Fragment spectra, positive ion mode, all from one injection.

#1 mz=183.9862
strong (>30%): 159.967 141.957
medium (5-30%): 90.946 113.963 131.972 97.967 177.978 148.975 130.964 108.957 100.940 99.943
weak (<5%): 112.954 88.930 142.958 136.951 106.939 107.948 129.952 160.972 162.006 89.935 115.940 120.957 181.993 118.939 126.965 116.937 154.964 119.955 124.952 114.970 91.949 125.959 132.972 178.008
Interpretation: Reads as inorganic or metal-containing ion. RT = 767 s

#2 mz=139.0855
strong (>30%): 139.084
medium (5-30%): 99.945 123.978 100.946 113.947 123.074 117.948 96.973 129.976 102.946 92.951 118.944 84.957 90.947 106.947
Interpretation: Best ion formula, uncertain: C7H11N2O+. A better scan would help confirm this. RT = 767 s

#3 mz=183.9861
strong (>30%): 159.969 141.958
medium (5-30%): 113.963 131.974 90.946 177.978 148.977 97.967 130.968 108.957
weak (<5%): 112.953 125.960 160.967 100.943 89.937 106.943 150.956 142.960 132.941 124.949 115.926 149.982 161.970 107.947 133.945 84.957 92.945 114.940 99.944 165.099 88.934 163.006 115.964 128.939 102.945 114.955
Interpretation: Reads as inorganic or metal-containing ion. RT = 768 s

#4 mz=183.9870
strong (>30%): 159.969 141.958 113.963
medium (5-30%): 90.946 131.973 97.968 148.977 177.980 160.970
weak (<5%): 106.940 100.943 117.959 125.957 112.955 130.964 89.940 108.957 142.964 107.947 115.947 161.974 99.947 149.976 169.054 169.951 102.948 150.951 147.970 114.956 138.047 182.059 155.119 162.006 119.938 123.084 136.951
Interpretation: Reads as inorganic or metal-containing ion. RT = 770 s

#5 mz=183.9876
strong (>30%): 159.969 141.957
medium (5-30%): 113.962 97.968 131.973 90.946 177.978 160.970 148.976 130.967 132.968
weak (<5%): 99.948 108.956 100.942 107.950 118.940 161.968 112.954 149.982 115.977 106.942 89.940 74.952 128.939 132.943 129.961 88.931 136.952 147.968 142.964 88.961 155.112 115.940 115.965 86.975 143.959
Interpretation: Reads as inorganic or metal-containing ion. RT = 771 s

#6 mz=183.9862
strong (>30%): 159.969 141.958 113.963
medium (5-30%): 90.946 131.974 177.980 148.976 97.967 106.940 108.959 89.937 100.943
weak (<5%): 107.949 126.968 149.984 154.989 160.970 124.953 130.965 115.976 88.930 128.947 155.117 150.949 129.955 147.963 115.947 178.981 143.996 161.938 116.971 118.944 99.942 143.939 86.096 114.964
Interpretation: Reads as inorganic or metal-containing ion. RT = 771 s

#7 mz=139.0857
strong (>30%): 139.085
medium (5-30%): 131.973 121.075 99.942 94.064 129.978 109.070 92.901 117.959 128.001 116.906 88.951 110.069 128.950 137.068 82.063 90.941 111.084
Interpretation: Losses from the precursor: H2O to 121.075, CH3NO to 94.064. Composition C7H11N2O+; not identified further. A better scan would help confirm this. RT = 771 s

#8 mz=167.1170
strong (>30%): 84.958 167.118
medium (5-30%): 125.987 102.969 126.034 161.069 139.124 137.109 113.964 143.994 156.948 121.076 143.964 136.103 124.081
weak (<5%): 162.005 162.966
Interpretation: Best ion formula, uncertain: C9H15N2O+. A better scan would help confirm this. Some main peaks are unassigned, so the spectrum may be mixed. RT = 776 s

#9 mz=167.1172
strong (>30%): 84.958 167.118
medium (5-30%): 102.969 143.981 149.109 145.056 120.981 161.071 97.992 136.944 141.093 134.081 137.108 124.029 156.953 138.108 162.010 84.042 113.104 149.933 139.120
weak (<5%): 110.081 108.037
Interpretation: Best ion formula, uncertain: C9H15N2O+. A better scan would help confirm this. Some main peaks are unassigned, so the spectrum may be mixed. RT = 777 s

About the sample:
Organism or sample type: Escherichia coli
Acquired on: maXis 4G
Run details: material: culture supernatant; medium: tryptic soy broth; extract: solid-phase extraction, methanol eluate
Dataset: AMG Bloom Attack
Repository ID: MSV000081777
